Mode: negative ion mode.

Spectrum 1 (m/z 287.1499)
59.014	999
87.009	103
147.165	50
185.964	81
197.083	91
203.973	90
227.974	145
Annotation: Ion formula probably C14H23O6-. Estimated probability 0.57. The spectrum may be mixed. It comes off at 4.4 min. Collision energy 30.
Fragment ions: 59.014 = C2H3O2-; 87.009 = C3H3O3-

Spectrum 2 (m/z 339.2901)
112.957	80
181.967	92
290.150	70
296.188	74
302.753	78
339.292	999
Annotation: Ion formula probably C21H39O3-. It comes off at 4.3 min. Collision energy 30.

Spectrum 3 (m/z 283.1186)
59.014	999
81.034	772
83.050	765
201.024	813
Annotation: Ion formula probably C14H19O6-. A better scan would help confirm this. Estimated probability 0.88. The spectrum may be mixed. It comes off at 4.3 min. Collision energy 30.
Fragment ions: 59.014 = C2H3O2-; 81.034 = C5H5O-; 83.050 = C5H7O-

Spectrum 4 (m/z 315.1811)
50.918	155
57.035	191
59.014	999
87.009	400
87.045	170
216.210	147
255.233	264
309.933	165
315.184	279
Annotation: Ion formula probably C16H27O6-. Estimated probability 0.66. The spectrum may be mixed. It comes off at 4.4 min. Collision energy 30.
Fragment ions: 57.035 = C3H5O-; 59.014 = C2H3O2-; 87.009 = C3H3O3-; 87.045 = C4H7O2-; 315.184 = C16H27O6- precursor

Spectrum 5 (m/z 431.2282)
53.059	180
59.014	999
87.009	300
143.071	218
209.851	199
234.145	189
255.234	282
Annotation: Ion formula probably C21H35O9-. Estimated probability 0.68. It comes off at 4.4 min. Collision energy 30.
Fragment ions: 59.014 = C2H3O2-; 87.009 = C3H3O3-; 143.071 = C7H11O3-

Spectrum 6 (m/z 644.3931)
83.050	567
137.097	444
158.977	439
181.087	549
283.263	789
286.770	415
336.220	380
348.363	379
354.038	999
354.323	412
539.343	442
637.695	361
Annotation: Ion formula probably C33H59NO9P-. A better scan would help confirm this. It comes off at 4.4 min. Collision energy 30.

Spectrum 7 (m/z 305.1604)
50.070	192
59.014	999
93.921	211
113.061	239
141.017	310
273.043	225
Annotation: Ion formula probably C14H25O7-. A better scan would help confirm this. Estimated probability 0.73. The spectrum may be mixed. It comes off at 4.3 min. Collision energy 30.
Fragment ions: 59.014 = C2H3O2-; 113.061 = C6H9O2- loss of C8H16O5

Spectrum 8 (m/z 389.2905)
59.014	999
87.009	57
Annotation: The ion is C21H41O6-. A better scan would help confirm this. Estimated probability 0.96. The spectrum may be mixed. It comes off at 4.4 min. Collision energy 30.
Fragment ions: 59.014 = C2H3O2-; 87.009 = C3H3O3-

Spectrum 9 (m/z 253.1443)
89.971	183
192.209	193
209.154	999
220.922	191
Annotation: C14H21O4-; most likely C14H22O4 as [M-H]-. No structure assigned. Estimated probability 0.84. The spectrum may be mixed. It comes off at 4.4 min. Collision energy 30.
Chance of each structure for C14H22O4 [M-H]-: C=C1C(=O)OC(CCCCCCCC)C1C(=O)O (0.26); 4-methyl-2-octyl-5-oxo-2H-furan-3-carboxylic acid, CCCCCCCCC1OC(=O)C(C)=C1C(=O)O (0.03); none of these (0.71)
Fragment ions: 209.154 = C13H21O2- loss of CO2

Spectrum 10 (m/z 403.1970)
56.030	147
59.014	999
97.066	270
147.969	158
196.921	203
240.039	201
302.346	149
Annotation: Ion formula probably C19H31O9-. Estimated probability 0.65. The spectrum may be mixed. It comes off at 4.3 min. Collision energy 30.
Fragment ions: 59.014 = C2H3O2-; 97.066 = C6H9O-

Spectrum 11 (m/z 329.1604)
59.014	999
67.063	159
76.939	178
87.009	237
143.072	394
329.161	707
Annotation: Ion formula probably C16H25O7-. A better scan would help confirm this. Estimated probability 0.86. It comes off at 4.4 min. Collision energy 30.
Fragment ions: 59.014 = C2H3O2-; 87.009 = C3H3O3-; 143.072 = C7H11O3- loss of C9H14O4; 329.161 = C16H25O7- precursor

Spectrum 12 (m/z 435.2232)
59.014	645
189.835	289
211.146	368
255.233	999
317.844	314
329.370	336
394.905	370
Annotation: Ion formula probably C20H35O10-. Another ion of the same compound would help confirm this. Much of the strong signal is not assigned to this ion. The spectrum may be mixed. It comes off at 4.4 min. Collision energy 30.

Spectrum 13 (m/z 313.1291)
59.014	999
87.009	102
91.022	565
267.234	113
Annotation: Ion formula probably C15H21O7-. A better scan would help confirm this. Estimated probability 0.71. The spectrum may be mixed. It comes off at 4.4 min. Collision energy 30.
Fragment ions: 59.014 = C2H3O2-; 87.009 = C3H3O3-

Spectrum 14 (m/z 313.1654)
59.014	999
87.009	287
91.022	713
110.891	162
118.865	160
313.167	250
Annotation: Ion formula probably C16H25O6-. Estimated probability 0.58. The spectrum may be mixed. It comes off at 4.4 min. Collision energy 30.
Fragment ions: 59.014 = C2H3O2-; 87.009 = C3H3O3-; 313.167 = C16H25O6- precursor

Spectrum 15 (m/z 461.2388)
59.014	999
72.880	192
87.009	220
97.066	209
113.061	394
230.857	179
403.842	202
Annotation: Ion formula probably C22H37O10-. Estimated probability 0.68. The spectrum may be mixed. It comes off at 4.3 min. Collision energy 30.
Fragment ions: 59.014 = C2H3O2-; 87.009 = C3H3O3-; 97.066 = C6H9O-; 113.061 = C6H9O2-

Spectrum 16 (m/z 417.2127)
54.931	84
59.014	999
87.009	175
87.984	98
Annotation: The ion is C20H33O9-. A better scan would help confirm this. Estimated probability 0.95. The spectrum may be mixed. It comes off at 4.3 min. Collision energy 30.
Fragment ions: 59.014 = C2H3O2-; 87.009 = C3H3O3-

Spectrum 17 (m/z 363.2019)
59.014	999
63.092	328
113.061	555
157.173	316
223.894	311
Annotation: Ion formula probably C17H31O8-. Estimated probability 0.86. It comes off at 4.4 min. Collision energy 30.
Fragment ions: 59.014 = C2H3O2-; 113.061 = C6H9O2-

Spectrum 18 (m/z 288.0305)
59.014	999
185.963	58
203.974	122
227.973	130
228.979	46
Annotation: Candidate ion formulas, none certain: C11H12Cl2N3O2-, score 0.55. If right, neutral C11H13Cl2N3O2, [M-H]-. Assuming C11H12Cl2N3O2-: fragments: 227.973 C8H4Cl2N3O-, 203.974 C6H4Cl2N3O-, 185.963 C6H2Cl2N3-, 59.014 C2H3O2-. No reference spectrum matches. The spectrum may be mixed. It comes off at 4.4 min. Collision energy 30.

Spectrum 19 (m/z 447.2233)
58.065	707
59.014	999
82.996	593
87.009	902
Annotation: Ion formula probably C21H35O10-. Estimated probability 0.90. It comes off at 4.4 min. Collision energy 30.
Fragment ions: 59.014 = C2H3O2-; 87.009 = C3H3O3-

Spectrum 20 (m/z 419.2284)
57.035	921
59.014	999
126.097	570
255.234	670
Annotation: Ion formula probably C20H35O9-. Estimated probability 0.64. The spectrum may be mixed. It comes off at 4.4 min. Collision energy 30.
Fragment ions: 57.035 = C3H5O-; 59.014 = C2H3O2-

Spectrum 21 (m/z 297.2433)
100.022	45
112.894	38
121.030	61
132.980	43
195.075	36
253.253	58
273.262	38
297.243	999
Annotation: Ion formula probably C18H33O3-. It comes off at 4.3 min. Collision energy 30.

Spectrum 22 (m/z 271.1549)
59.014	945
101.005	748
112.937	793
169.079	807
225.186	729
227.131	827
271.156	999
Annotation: Ion formula probably C14H23O5-. A better scan would help confirm this. The spectrum may be mixed. It comes off at 4.4 min. Collision energy 30.

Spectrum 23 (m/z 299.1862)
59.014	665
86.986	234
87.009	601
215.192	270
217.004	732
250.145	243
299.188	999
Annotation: Ion formula probably C16H27O5-. A better scan would help confirm this. The spectrum may be mixed. It comes off at 4.4 min. Collision energy 30.

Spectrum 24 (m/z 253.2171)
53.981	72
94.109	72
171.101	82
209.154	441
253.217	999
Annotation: C16H29O2-; most likely C16H30O2 as [M-H]-. No structure assigned. Estimated probability 0.76. The spectrum may be mixed. It comes off at 4.4 min. Collision energy 30.
Fragment ions: 209.154 = C13H21O2- loss of C3H8; 253.217 = C16H29O2- precursor

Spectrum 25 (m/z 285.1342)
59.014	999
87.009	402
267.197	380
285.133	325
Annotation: Ion formula probably C14H21O6-. Estimated probability 0.57. The spectrum may be mixed. It comes off at 4.3 min. Collision energy 30.
Fragment ions: 59.014 = C2H3O2-; 87.009 = C3H3O3- loss of C11H18O3; 285.133 = C14H21O6- precursor

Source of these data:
Acquired on: Thermo Orbitrap ID-X Tribrid
Preparation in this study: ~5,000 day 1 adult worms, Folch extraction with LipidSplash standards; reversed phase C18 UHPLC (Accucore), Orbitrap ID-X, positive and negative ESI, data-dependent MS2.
Run type: pooled QC
Method: negative mode lipidomics, C18
Sample: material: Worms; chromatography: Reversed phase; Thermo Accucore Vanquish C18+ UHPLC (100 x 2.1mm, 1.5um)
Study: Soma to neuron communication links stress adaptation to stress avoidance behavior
